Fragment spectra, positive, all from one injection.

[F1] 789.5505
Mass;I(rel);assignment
341.248;100;C23H33O2+
89.060;27;
359.259;27;C23H35O3+
383.255;12;
73.029;9;C3H5O2+
323.238;8;
133.085;7;
210.794;6;
70.066;6;
124.080;6;
246.940;5;
157.101;5;C12H13+
205.085;5;C12H13O3+
190.854;5;
-> The ion is C46H77O10+. A better scan would help confirm this. Elutes at 4.6 min.
Ranked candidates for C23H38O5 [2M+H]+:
- 0.30 Norcholic acid, CC(CC(=O)O)C1CCC2C3C(O)CC4CC(O)CCC4(C)C3CC(O)C12C
- 0.13 Noravicholic acid, CC(CC(=O)O)C1C(O)CC2C3C(O)CC4CC(O)CCC4(C)C3CCC21C
- 0.57 other

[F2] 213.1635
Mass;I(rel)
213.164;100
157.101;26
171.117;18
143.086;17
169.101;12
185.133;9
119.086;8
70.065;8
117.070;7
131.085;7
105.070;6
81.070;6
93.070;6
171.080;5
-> Precursor loses C2H4 to 185.133, C3H6 to 171.117, C4H8 to 157.101. By mass alone: 171.117 C13H15+, 169.101 C13H13+, 157.101 C12H13+, 143.086 C11H11+, 131.085 C10H11+, 119.086 C9H11+, 117.070 C9H9+, 105.070 C8H9+, 93.070 C7H9+, 81.070 C6H9+. Elutes at 4.6 min.

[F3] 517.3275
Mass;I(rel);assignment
188.070;100;C11H10NO2+
127.050;61;C5H7N2O2+
382.202;33;
146.060;24;C9H8NO+
81.070;13;C6H9+
205.098;13;C11H13N2O2+
310.181;13;C20H24NO2+
121.101;11;C9H13+
93.070;11;C7H9+
86.096;11;C5H12N+
107.085;11;C8H11+
184.073;10;C9H12O4+•
104.107;10;C5H14NO+
161.132;9;C12H17+
-> Best ion formula, uncertain: C29H45N2O6+. Elutes at 4.6 min.

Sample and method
Species: Homo sapiens
Mass spectrometer: Q Exactive
Study design: A practice dataset for characterizing human fecal extracts. Feces were resuspended in different solvents (acetonitrile or methanol) at two concentrations (5 and 50), with solvent controls, blank injections, washes and a standard mix.
Preparation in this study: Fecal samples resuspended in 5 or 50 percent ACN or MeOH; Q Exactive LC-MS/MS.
Material: feces
Extract: 50% acetonitrile
Study: Fecal characterization test dataset
